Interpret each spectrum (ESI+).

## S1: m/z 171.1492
over 50%: 72.045 [C3H6NO+ (loss of C6H13N)]	89.071 [C3H9N2O+ (loss of C6H10)]	171.149 [C9H19N2O+ precursor] | 15 to 50%: 130.966	148.977 | up to 15%: 56.050 [C3H6N+]	83.086 [C6H11+ (loss of C3H8N2O)]	89.940	100.076	107.951	109.101 [C8H13+ (loss of CH6N2O)]	125.961	154.122 [C9H16NO+ (loss of NH3)]	167.049
Result: [M+H]+ of C9H18N2O; best candidate, uncertain: 3-Cyclohexyl-1,1-dimethylurea, CN(C)C(=O)NC1CCCCC1. (p = 0.58). Retention 1.2 min.
Candidates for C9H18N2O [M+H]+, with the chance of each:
3-Cyclohexyl-1,1-dimethylurea, CN(C)C(=O)NC1CCCCC1, p=58%
none of these, p=42%

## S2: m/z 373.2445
over 50%: 86.096 [C5H12N+]	147.076 [C5H11N2O3+] | 15 to 50%: 130.050 [C5H8NO3+]	199.181 [C11H23N2O+] | up to 15%: 70.066 [C4H8N+]	72.081 [C4H10N+]	84.045 [C4H6NO+]	84.081 [C5H10N+]	101.072 [C4H9N2O+]	129.139 [C7H17N2+]	134.103	157.048	224.147	260.161 [C11H22N3O4+]
Result: Tentatively Ile-Ile-Gln, CCC(C)C(N)C(=O)NC(C(=O)NC(CCC(N)=O)C(=O)O)C(C)CC or a related isomer (C17H32N4O5, [M+H]+). (p = 0.52). Retention 1.2 min.
Candidates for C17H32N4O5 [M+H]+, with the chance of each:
Leu-Leu-Gln, CC(C)CC(N)C(=O)NC(CC(C)C)C(=O)NC(CCC(N)=O)C(=O)O, p=12%
Ile-Ile-Gln, CCC(C)C(N)C(=O)NC(C(=O)NC(CCC(N)=O)C(=O)O)C(C)CC, p=9%
Leu-Ile-Gln, CCC(C)C(NC(=O)C(N)CC(C)C)C(=O)NC(CCC(N)=O)C(=O)O, p=8%
Ile-Leu-Gln, CCC(C)C(N)C(=O)NC(CC(C)C)C(=O)NC(CCC(N)=O)C(=O)O, p=7%
none of these, p=64%

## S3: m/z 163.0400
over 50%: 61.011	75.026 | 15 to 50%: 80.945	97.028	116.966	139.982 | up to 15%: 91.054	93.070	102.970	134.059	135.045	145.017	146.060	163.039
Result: Precursor loses CO to 135.045. By mass alone: 97.028 C5H5O2+, 91.054 C7H7+. No confident formula. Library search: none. Retention 1.2 min.

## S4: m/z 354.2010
over 50%: 354.203 [C17H28N3O5+ precursor] | 15 to 50%: 110.071 [C5H8N3+]	308.198 | up to 15%: 74.089	84.081 [C5H10N+]	86.097 [C5H12N+]	156.078	303.268
Result: C17H28N3O5+; most likely C17H27N3O5 as [M+H]+. No structure assigned. (p = 0.89). Retention 1.2 min.
Candidates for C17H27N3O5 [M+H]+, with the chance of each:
O=C(O)CCCCCCCCCC(=O)NC(Cc1cnc[nH]1)C(=O)O (in silico), p=19%
none of these, p=81%

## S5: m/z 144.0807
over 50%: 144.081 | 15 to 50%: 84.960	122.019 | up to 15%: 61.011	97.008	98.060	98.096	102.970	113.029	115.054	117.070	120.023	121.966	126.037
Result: Tentative composition C10H10N+. This ion alone may not settle the call. Retention 1.2 min.

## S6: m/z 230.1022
over 50%: 214.144 | 15 to 50%: 70.065 [C4H8N+]	86.096 [C5H12N+]	100.076 [C5H10NO+]	116.070 [C5H10NO2+]	168.138	183.092	184.096 [C9H14NO3+ (loss of CH2O2)]	212.092 [C10H14NO4+ (loss of H2O)] | up to 15%: 84.081 [C5H10N+]	84.960	128.081	132.102 [C6H14NO2+ (loss of C4H2O3)]	230.101 [C10H16NO5+ precursor]
Result: C10H16NO5+; most likely C10H15NO5 as [M+H]+. No structure assigned. (p = 0.92). Retention 1.3 min.
Candidates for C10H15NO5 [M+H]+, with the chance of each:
1-(4-carboxybutanoyl)pyrrolidine-2-carboxylic acid, O=C(O)CCCC(=O)N1CCCC1C(=O)O, p=12%
CC(CC(=O)O)C(=O)N1CCCC1C(=O)O, p=4%
none of these, p=84%

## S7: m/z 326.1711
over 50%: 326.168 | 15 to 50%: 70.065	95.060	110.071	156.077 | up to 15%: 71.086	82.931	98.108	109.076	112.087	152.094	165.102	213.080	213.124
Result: By mass alone: 165.102 C9H13N2O+, 156.077 C6H10N3O2+, 112.087 C5H10N3+, 110.071 C5H8N3+, 109.076 C6H9N2+, 95.060 C5H7N2+, 71.086 C5H11+, 70.065 C4H8N+. Possible markers: 110.071 (histidine immonium), 70.065 (proline immonium). Ranked ion formulas (unconfirmed): C15H24N3O5+ (score 0.21, explains 81%). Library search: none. Retention 1.3 min.

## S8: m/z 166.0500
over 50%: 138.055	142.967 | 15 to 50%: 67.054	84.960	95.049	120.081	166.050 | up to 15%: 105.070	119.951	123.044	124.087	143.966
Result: Tentative composition C8H8NO3+. The call may need more than this one scan. Some main peaks are unassigned, so the spectrum may be mixed. Retention 1.3 min.

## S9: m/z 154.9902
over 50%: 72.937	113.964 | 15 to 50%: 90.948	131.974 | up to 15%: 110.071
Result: Likely inorganic or metal-containing ion. (p = 0.80). Retention 1.3 min.

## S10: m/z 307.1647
over 50%: 102.091 [C5H12NO+] | 15 to 50%: 114.091 [C6H12NO+]	243.091	307.163 [C16H23N2O4+ precursor] | up to 15%: 59.007	96.030 [CH6NO4+]	176.067	213.080	225.080
Result: C16H23N2O4+; most likely C16H22N2O4 as [M+H]+. No structure assigned. A better scan would help confirm this. (p = 0.74). Retention 1.3 min.

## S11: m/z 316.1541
over 50%: 316.154 [C18H22NO4+ precursor] | 15 to 50%: 216.102 [C13H14NO2+] | up to 15%: 55.055 [C4H7+]	72.081 [C4H10N+]	83.049 [C5H7O+]	84.081 [C5H10N+]	86.096 [C5H12N+]	101.060 [C5H9O2+]	112.112 [C7H14N+]	185.084 [C12H11NO+•]	228.158	242.176	285.135 [C17H19NO3+•]	299.232
Result: Tentative composition C18H22NO4+. (p = 0.57). Retention 1.4 min.

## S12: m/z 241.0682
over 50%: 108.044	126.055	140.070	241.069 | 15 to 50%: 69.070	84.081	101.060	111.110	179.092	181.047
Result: Precursor loses C2H4O2 to 181.047. By mass alone: 108.044 C6H6NO+, 101.060 C5H9O2+, 69.070 C5H9+. No confident formula. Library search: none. Retention 1.4 min.

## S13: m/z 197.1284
over 50%: 134.096 [C9H12N+ (loss of CH5NO2)] | 15 to 50%: 84.081 [C5H10N+]	98.060 [C5H8NO+ (loss of C5H9NO)]	130.086 [C6H12NO2+ (*CCCCC(N)C(=O)O)]	197.128 [C10H17N2O2+ precursor] | up to 15%: 53.026	106.915	138.091 [C8H12NO+ (loss of C2H5NO)]	165.101 [C9H13N2O+ (loss of CH4O)]	174.985
Result: Likely alpha-Amino-1H-pyrrole-1-hexanoic acid, NC(CCCCn1cccc1)C(=O)O (C10H16N2O2, [M+H]+). (p = 0.70). Retention 1.4 min.
Candidates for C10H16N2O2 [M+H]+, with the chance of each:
alpha-Amino-1H-pyrrole-1-hexanoic acid, NC(CCCCn1cccc1)C(=O)O, p=70%
none of these, p=30%

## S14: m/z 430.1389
over 50%: 136.062 [C5H6N5+] | 15 to 50%: 61.011 [C2H5S+]	97.028 [C5H5O2+]	145.031 [C6H9O2S+]	163.043 [C6H11O3S+]	298.095 [C10H20NO7S+] | up to 15%: 75.027
Result: C16H24N5O7S+; most likely C16H23N5O7S as [M+H]+. No structure assigned. (p = 0.89). Retention 1.4 min.
Candidates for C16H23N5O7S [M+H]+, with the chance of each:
CSCC1OC(n2cnc3c(NC4OC(CO)C(O)C4O)ncnc32)C(O)C1O (in silico), p=20%
none of these, p=80%

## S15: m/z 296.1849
over 50%: 296.185 [C16H26NO4+ precursor] | 15 to 50%: 196.133 [C11H18NO2+] | up to 15%: 55.055 [C4H7+]	84.081 [C5H10N+]	86.096 [C5H12N+]	101.060 [C5H9O2+]	120.081 [C8H10N+]	136.076 [C8H10NO+]	137.079	165.115	166.086 [C9H12NO2+]	197.129	208.060	224.821
Result: Tentative composition C16H26NO4+. A better scan would help confirm this. (p = 0.89). Retention 1.4 min.

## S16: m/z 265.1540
over 50%: 120.081 [C8H10N+] | 15 to 50%: 122.071	265.156 [C14H21N2O3+ precursor] | up to 15%: 84.081 [C5H10N+]	121.084	144.048	204.173
Result: [M+H]+ of C14H20N2O3; probably Phenylalanylvaline, CC(C)C(NC(=O)C(N)Cc1ccccc1)C(=O)O or a near isomer. (p = 0.88). Retention 1.5 min.
Candidates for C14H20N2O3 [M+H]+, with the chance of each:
Phenylalanylvaline, CC(C)C(NC(=O)C(N)Cc1ccccc1)C(=O)O, p=88%
none of these, p=12%

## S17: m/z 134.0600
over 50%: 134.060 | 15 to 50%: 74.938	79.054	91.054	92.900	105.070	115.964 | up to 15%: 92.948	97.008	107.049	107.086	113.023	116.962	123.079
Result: Tentative composition C8H8NO+. Retention 1.5 min.

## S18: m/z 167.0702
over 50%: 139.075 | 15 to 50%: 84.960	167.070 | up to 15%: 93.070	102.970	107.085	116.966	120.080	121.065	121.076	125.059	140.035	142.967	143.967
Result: Precursor loses CO to 139.075. By mass alone: 121.076 C7H9N2+. No confident formula. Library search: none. Retention 1.5 min.

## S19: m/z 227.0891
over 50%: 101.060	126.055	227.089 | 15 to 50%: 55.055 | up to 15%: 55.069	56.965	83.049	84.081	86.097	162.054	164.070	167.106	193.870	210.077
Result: By mass alone: 101.060 C5H9O2+, 84.081 C5H10N+, 83.049 C5H7O+, 55.055 C4H7+. No confident formula. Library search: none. Retention 1.5 min.

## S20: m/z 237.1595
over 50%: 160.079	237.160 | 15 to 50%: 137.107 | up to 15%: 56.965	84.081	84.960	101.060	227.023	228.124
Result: The ion is C13H21N2O2+. A better scan would help confirm this. Some main peaks are unassigned, so the spectrum may be mixed. Retention 1.5 min.

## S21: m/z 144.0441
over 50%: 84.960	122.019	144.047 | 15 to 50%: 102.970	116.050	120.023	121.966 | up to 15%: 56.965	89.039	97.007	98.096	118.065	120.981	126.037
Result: Precursor loses CO to 116.050. By mass alone: 116.050 C8H6N+. No confident formula. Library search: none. Retention 1.5 min.

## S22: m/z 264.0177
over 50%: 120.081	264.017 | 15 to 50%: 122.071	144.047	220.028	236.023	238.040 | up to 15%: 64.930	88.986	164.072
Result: Precursor loses CO to 236.023, CO2 to 220.028. No confident formula. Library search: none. Retention 1.5 min.

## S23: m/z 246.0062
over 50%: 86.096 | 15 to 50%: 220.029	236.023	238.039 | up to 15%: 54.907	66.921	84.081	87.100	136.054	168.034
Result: No confident formula. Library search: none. Retention 1.6 min.

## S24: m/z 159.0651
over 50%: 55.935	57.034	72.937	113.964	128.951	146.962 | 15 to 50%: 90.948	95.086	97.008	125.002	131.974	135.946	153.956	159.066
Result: By mass alone: 57.034 C3H5O+. No confident formula. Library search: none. Retention 1.6 min.

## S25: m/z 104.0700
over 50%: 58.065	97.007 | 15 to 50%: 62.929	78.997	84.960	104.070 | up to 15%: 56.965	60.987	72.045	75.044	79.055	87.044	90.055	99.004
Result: C4H10NO2+; most likely C4H9NO2 as [M+H]+. No structure assigned. Some main peaks are unassigned, so the spectrum may be mixed. Retention 1.6 min.

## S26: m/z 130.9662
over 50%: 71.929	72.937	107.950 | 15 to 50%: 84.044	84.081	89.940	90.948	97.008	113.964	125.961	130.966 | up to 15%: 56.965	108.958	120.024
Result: Probably not a sample metabolite as such: iron adduct ion, FeC2H5NO2+. (p = 0.97). Retention 1.6 min.

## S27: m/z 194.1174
over 50%: 135.044 [C8H7O2+ (loss of C3H9N)]	194.117 [C11H16NO2+ precursor] | 15 to 50%: 58.066 [C3H8N+]
Result: C11H16NO2+; most likely C11H16NO2 as [M]+. No structure assigned. (p = 0.88). Retention 1.7 min.
Candidates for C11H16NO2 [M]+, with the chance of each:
(4-carboxyphenyl)methyl-trimethylazanium, C[N+](C)(C)Cc1ccc(C(=O)O)cc1, p=50%
(3-carboxyphenyl)methyl-trimethylazanium, C[N+](C)(C)Cc1cccc(C(=O)O)c1, p=6%
none of these, p=44%

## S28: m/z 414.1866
over 50%: 110.071 [C5H8N3+]	156.077 [C6H10N3O2+] | up to 15%: 107.012	339.740
Result: C18H28N3O8+; most likely C18H27N3O8 as [M+H]+. No structure assigned. (p = 0.76). Retention 1.7 min.
Candidates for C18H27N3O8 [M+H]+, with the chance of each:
CC(C)OC(=O)CC(O)(CC(=O)NC(Cc1cnc[nH]1)C(=O)O)C(=O)OC(C)C (in silico), p=12%
CC(C)OC(=O)CC(O)(CC(=O)OC(C)C)C(=O)NC(Cc1cnc[nH]1)C(=O)O (in silico), p=7%
none of these, p=81%

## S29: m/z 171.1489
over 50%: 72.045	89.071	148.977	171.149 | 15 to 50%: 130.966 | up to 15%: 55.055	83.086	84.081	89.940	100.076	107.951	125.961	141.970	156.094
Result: [M+H]+ of C9H18N2O; best candidate, uncertain: 3-Cyclohexyl-1,1-dimethylurea, CN(C)C(=O)NC1CCCCC1. Retention 1.7 min.

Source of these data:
Organism or sample type: Mus musculus
Mass spectrometer: Q Exactive
Preparation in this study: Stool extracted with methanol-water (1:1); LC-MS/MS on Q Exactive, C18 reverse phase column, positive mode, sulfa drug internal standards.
Extract: methanol-water (1:1)
Strain: C57BL/6N
Method: C18 reverse phase, positive mode, Q Exactive
Latitude and longitude as deposited: 42.06 N, 87.67 W
Treatment: BBS (control)
Material: stool
Time: surgery
Sleep: ad libitum
Project: ONR Primary - Stool
Repository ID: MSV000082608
